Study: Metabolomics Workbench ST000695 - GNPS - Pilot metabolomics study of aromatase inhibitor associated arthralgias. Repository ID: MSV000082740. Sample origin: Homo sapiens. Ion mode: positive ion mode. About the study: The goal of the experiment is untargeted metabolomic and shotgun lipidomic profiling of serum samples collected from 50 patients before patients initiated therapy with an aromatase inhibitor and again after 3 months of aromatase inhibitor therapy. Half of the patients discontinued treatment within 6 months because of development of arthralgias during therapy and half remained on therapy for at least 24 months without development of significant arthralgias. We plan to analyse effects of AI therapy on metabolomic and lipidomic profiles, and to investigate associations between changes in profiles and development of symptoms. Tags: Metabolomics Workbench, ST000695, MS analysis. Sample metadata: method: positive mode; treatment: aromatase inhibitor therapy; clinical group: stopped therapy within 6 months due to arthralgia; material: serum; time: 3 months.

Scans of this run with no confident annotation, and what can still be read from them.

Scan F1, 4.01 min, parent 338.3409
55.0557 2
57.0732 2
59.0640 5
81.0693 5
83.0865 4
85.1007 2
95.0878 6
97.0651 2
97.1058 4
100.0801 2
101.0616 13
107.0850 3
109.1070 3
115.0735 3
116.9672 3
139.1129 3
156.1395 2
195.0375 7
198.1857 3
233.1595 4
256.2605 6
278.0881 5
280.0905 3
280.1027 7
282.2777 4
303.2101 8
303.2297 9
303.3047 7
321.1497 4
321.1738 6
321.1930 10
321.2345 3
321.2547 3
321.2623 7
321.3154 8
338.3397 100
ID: Losses from the precursor: NH3 to 321.3154, H2O + NH3 to 303.3047. By mass alone: 156.1395 C9H18NO+, 139.1129 C9H15O+, 85.1007 C6H13+, 83.0865 C6H11+. No confident formula. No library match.

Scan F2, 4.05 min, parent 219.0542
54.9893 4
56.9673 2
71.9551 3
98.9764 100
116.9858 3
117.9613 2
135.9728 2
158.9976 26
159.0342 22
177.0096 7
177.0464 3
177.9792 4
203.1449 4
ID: Reads as metal adduct ion. Confidence 0.60.

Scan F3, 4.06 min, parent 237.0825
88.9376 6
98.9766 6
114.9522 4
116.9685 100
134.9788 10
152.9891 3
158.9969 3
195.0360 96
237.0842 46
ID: Reads as calcium adduct ion (CaC8H21O3S+). Confidence 0.93.

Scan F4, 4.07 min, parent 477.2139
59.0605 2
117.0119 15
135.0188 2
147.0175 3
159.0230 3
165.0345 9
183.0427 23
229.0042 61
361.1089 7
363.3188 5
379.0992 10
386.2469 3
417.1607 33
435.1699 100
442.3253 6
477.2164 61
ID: Ion formula probably C22H39O7P2+. Confidence 0.74.
Fragment ions: 477.2164 C22H39O7P2+ precursor; 435.1699 C19H33O7P2+ (loss of C3H6); 417.1607 C19H31O6P2+ (loss of C3H8O)

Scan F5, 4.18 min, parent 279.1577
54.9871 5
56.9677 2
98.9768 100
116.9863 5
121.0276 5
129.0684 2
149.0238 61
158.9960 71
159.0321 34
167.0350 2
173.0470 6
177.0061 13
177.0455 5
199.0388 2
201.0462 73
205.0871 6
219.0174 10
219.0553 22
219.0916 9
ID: Ion formula probably C16H23O4+. May be an in-source fragment. Some main peaks are unassigned, so the spectrum may be mixed.

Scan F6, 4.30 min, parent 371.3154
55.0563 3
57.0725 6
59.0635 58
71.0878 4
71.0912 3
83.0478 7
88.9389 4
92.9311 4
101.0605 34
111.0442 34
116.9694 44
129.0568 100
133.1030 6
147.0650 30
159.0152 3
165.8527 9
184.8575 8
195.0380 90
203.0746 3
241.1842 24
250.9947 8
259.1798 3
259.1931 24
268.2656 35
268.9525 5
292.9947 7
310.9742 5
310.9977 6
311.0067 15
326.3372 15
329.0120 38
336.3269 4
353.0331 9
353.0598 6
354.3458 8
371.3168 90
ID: Ion formula probably C22H43O4+. A better scan would help confirm this. Some main peaks are unassigned, so the spectrum may be mixed.

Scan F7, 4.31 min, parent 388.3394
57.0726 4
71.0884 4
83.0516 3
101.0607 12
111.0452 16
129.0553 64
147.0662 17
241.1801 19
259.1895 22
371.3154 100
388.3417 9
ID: [M+NH4]+ of C22H42O4, probably Di(2-ethylhexyl) adipate, CCCCC(CC)COC(=O)CCCCC(=O)OCC(CC)CCCC. Likely class: Fatty Acyls. Confidence 0.85.
Fragment ions: 388.3417 C22H46NO4+ precursor; 371.3154 C22H43O4+ (loss of NH3); 259.1895 C14H27O4+ from *OC(=O)CCCCC(=O)OCC(CC)CCCC; 147.0662 C6H11O4+; 129.0553 C6H9O3+; 111.0452 C6H7O2+; 101.0607 C5H9O2+
Candidates for C22H42O4 [M+NH4]+, with the chance of each: Di(2-ethylhexyl) adipate, CCCCC(CC)COC(=O)CCCCC(=O)OCC(CC)CCCC: 0.85; Dioctyl adipate, CCCCCCCCOC(=O)CCCCC(=O)OCCCCCCCC: 0.07; other: 0.08

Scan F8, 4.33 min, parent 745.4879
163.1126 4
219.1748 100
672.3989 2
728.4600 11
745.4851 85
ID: Tentative formulas, best first: C35H75N2O10P2+ 0.25; C49H65N2O4+ 0.08. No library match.

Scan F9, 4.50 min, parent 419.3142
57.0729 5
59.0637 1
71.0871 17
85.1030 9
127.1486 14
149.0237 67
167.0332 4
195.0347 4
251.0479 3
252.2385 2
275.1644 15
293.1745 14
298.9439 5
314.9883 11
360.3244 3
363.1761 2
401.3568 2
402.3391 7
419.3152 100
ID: Ion C26H43O4+, likely [M+H]+ of C26H42O4; structure open. Likely class: Benzene and substituted derivatives. A better scan would help confirm this. Confidence 0.84.
Fragment ions: 419.3152 C26H43O4+ precursor; 293.1745 C17H25O4+; 275.1644 C17H23O3+; 167.0332 C8H7O4+; 149.0237 C8H5O3+; 127.1486 C9H19+
Candidates for C26H42O4 [M+H]+, with the chance of each: Diisononyl phthalate, CC(C)CCCCCCOC(=O)c1ccccc1C(=O)OCCCCCCC(C)C: 0.10; Bis(3,5,5-trimethylhexyl) phthalate, CC(CCOC(=O)c1ccccc1C(=O)OCCC(C)CC(C)(C)C)CC(C)(C)C: 0.09; other: 0.81

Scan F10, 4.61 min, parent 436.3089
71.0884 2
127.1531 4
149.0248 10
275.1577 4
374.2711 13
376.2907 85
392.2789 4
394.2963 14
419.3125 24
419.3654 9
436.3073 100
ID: Losses from the precursor: C2H4O2 to 376.2907. Tentative formulas, best first: C22H46NO5S+ 0.10. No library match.

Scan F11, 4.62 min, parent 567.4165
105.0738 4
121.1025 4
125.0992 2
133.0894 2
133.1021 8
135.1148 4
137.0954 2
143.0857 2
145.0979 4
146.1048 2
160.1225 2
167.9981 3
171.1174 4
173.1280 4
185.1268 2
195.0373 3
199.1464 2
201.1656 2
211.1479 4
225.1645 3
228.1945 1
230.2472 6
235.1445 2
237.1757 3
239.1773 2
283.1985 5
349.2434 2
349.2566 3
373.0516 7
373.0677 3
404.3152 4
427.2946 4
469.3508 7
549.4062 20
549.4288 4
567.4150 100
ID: Losses from the precursor: H2O to 549.4062. By mass alone: 171.1174 C13H15+, 143.0857 C11H11+, 133.1021 C10H13+, 121.1025 C9H13+. No confident formula. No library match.

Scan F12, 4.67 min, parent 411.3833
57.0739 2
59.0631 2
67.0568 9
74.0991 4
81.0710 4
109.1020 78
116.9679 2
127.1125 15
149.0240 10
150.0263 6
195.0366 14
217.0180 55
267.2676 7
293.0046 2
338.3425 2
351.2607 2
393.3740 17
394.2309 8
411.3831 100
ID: Ion formula probably C26H51O3+. Confidence 0.58.
Fragment ions: 411.3831 C26H51O3+ precursor; 393.3740 C26H49O2+ (loss of H2O); 267.2676 C18H35O+; 127.1125 C8H15O+; 109.1020 C8H13+; 81.0710 C6H9+

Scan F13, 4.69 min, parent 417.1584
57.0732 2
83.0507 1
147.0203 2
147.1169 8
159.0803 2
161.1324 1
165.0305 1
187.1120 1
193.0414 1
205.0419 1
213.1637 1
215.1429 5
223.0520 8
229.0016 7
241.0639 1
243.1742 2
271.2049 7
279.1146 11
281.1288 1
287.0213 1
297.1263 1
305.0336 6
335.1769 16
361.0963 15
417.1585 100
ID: Tentatively CC(C)(C)c1ccc(OP2OCC3(COP(O)OC3)CO2)c(C(C)(C)C)c1 (C19H30O6P2, [M+H]+). Confidence 0.53.
Fragment ions: 417.1585 C19H31O6P2+ precursor; 361.0963 C15H23O6P2+ (loss of C4H8); 335.1769 C19H28O3P+ (loss of H3O3P); 305.0336 C11H15O6P2+; 243.1742 C17H23O+; 229.0016 C5H11O6P2+; 223.0520 C11H12O3P+; 215.1429 C15H19O+; 213.1637 C16H21+; 159.0803 C11H11O+; 147.1169 C11H15+; 147.0203 C5H8O3P+
Candidates for C19H30O6P2 [M+H]+, with the chance of each: CC(C)(C)c1ccc(OP2OCC3(COP(O)OC3)CO2)c(C(C)(C)C)c1: 0.53; other: 0.47

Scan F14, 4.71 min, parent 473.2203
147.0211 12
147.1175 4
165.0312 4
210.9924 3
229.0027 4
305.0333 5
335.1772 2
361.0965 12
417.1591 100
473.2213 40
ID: Losses from the precursor: C4H8 to 417.1591. Tentative formulas, best first: C23H39O6P2+ 0.27. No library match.

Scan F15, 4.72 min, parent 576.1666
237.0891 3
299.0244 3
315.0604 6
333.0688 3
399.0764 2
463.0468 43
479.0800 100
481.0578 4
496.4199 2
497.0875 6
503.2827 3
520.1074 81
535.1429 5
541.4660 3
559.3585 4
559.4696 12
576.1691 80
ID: Losses from the precursor: C4H8 to 520.1074. Tentative formulas, best first: C25H31NNaO13+ 0.18. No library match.

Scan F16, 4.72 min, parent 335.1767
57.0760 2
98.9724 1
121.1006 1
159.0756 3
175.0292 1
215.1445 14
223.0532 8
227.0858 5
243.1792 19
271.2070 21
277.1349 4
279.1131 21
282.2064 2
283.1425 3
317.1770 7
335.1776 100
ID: Ion formula probably C19H28O3P+. May be an in-source fragment.
